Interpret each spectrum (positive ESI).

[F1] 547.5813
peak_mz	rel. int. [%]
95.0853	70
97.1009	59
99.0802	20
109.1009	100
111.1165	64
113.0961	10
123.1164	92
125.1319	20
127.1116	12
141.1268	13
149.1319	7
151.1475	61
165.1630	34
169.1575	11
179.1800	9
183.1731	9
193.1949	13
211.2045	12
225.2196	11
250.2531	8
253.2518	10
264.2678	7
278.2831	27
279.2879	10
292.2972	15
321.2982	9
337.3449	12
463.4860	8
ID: Tentative composition C38H75O+. Retention time: 4049 s.
Peaks:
- 95.0853 C7H11+
- 97.1009 C7H13+
- 99.0802 C6H11O+
- 109.1009 C8H13+
- 111.1165 C8H15+
- 113.0961 C7H13O+
- 123.1164 C9H15+
- 125.1319 C9H17+
- 127.1116 C8H15O+
- 141.1268 C9H17O+
- 149.1319 C11H17+
- 151.1475 C11H19+
- 165.1630 C12H21+
- 169.1575 C11H21O+
- 179.1800 C13H23+
- 183.1731 C12H23O+
- 193.1949 C14H25+
- 211.2045 C14H27O+
- 225.2196 C15H29O+
- 253.2518 C17H33O+
- 337.3449 C23H45O+
- 463.4860 C32H63O+ (loss of C6H12)

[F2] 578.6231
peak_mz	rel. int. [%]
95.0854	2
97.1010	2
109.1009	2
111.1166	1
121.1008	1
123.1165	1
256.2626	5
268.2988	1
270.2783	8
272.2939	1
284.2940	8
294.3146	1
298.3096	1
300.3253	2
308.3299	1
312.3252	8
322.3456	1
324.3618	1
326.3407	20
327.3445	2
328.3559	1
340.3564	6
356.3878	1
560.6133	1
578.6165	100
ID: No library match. Formula candidates: C39H80NO+ 0.72. The first would be C39H79NO as [M+H]+. If C39H80NO+: assigned ions: 560.6133 C39H78N+, 356.3878 C23H50NO+, 340.3564 C22H46NO+, 328.3559 C21H46NO+, 326.3407 C21H44NO+, 312.3252 C20H42NO+, 308.3299 C21H42N+, 300.3253 C19H42NO+, 298.3096 C19H40NO+, 284.2940 C18H38NO+, 272.2939 C17H38NO+, 270.2783 C17H36NO+, 256.2626 C16H34NO+, 123.1165 C9H15+, 111.1166 C8H15+, 109.1009 C8H13+, 97.1010 C7H13+, 95.0854 C7H11+. Retention time: 4040 s.

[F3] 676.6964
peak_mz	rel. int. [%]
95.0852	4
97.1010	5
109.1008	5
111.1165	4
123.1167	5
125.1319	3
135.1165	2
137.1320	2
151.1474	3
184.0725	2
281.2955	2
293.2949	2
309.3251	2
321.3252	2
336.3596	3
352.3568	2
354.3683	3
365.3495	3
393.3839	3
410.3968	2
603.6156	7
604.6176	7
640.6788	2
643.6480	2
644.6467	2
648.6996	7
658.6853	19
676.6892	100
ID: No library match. No formula scored well. Losses from the precursor: H2O to 658.6853, CO to 648.6996. Small ions: 151.1474 C11H19+, 137.1320 C10H17+, 135.1165 C10H15+, 125.1319 C9H17+, 123.1167 C9H15+, 111.1165 C8H15+, 109.1008 C8H13+, 97.1010 C7H13+, 95.0852 C7H11+. Retention time: 4055 s.

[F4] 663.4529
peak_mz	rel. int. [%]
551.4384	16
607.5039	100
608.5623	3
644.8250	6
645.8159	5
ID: Ion formula C42H64O4P+; adduct and structure open. This scan alone may not settle the call. Much of the strong signal is not assigned to this ion. Retention time: 4045 s.

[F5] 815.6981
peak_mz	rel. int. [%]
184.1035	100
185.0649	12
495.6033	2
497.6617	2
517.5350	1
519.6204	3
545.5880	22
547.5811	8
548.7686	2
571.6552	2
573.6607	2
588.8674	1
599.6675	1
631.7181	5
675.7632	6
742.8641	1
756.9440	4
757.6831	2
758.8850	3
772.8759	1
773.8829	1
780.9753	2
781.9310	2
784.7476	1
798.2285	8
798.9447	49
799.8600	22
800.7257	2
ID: Tentative composition C47H96N2O6P+. Much of the strong signal is not assigned to this ion. Retention time: 4054 s.

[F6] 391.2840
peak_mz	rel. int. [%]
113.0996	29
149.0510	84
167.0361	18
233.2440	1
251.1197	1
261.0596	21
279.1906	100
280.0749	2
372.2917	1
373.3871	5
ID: Tentative composition C24H39O4+. This scan alone may not settle the call. Much of the strong signal is not assigned to this ion. Retention time: 4039 s.

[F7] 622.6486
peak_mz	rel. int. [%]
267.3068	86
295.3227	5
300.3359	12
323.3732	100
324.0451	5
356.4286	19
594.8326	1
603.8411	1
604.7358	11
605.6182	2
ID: Tentative composition C41H84NO2+. This scan alone may not settle the call. Much of the strong signal is not assigned to this ion. Retention time: 4052 s.

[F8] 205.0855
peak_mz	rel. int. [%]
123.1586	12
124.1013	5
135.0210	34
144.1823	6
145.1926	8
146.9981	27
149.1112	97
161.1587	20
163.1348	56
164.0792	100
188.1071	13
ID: Tentative composition C12H13O3+. This scan alone may not settle the call. Much of the strong signal is not assigned to this ion. Retention time: 4019 s.

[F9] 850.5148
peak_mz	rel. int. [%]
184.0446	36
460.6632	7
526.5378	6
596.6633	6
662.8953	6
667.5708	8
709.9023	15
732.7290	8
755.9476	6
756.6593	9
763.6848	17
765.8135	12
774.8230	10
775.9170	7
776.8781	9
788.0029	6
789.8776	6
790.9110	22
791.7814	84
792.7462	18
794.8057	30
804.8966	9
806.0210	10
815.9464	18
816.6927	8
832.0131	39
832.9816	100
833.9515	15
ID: Tentative composition C46H77NO11P+. This scan alone may not settle the call. Retention time: 4026 s.

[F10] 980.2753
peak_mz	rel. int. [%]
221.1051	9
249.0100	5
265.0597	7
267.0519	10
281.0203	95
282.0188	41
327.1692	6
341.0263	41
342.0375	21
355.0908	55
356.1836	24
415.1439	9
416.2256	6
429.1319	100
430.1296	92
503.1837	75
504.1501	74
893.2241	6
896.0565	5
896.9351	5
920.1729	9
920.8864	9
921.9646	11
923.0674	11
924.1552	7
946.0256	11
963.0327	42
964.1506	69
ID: Reads as siloxane background ion. This scan alone may not settle the call. Retention time: 4028 s.

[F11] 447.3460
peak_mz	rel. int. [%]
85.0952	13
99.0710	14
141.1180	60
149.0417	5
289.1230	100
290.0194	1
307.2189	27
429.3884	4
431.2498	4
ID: Tentative composition C28H47O4+. This scan alone may not settle the call. Much of the strong signal is not assigned to this ion. Retention time: 4025 s.

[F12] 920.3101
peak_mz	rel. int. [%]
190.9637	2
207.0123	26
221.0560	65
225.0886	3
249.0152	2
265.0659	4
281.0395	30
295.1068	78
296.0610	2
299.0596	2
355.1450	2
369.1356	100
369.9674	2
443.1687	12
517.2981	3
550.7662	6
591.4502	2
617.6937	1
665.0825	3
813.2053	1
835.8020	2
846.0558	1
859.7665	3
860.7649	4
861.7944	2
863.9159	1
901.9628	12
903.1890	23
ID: Reads as siloxane background ion. This scan alone may not settle the call. Retention time: 4023 s.

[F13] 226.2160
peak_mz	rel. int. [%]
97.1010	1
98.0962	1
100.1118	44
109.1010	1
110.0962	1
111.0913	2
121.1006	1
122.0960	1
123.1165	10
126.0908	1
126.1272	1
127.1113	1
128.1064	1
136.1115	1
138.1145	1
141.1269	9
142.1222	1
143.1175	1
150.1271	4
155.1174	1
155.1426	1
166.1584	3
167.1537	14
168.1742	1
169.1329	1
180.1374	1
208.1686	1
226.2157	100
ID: Tentative composition C14H28NO+. This scan alone may not settle the call. Retention time: 4035 s.
Peaks:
- 100.1118 C6H14N+ (loss of C8H14O)
- 123.1165 C9H15+ (loss of C5H13NO)
- 141.1269 C9H17O+ (loss of C5H11N)
- 166.1584 C11H20N+ (loss of C3H8O)
- 226.2157 C14H28NO+ precursor

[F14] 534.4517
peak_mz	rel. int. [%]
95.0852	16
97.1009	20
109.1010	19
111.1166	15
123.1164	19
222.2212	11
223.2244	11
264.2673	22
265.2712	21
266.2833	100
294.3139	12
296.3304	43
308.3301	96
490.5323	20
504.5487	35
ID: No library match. Formula candidates: C33H60NO4+ 0.58. If C33H60NO4+: fragment formulas: 308.3301 C21H42N+, 296.3304 C20H42N+, 294.3139 C20H40N+, 266.2833 C18H36N+, 264.2673 C18H34N+, 222.2212 C15H28N+, 123.1164 C9H15+, 111.1166 C8H15+, 109.1010 C8H13+, 97.1009 C7H13+, 95.0852 C7H11+. Retention time: 4045 s.

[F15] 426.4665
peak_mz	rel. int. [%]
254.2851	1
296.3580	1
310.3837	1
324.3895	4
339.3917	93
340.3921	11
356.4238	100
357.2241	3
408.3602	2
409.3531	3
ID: Ion formula C28H60NO+; adduct and structure open. This scan alone may not settle the call. Retention time: 4058 s.

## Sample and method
Source: Homo sapiens
Instrument: LTQ Orbitrap Velos
Preparation in this study: MPLEx chloroform/methanol extraction of cells, lipid (organic) phase dried; LC-MS/MS lipidomics in positive mode on a C18 HSS T3 column, LTQ Orbitrap Velos.
Treatment: icMERS-CoV infection
Method: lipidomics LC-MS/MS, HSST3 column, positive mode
Time: 12 h
Material: primary lung fibroblasts
Study: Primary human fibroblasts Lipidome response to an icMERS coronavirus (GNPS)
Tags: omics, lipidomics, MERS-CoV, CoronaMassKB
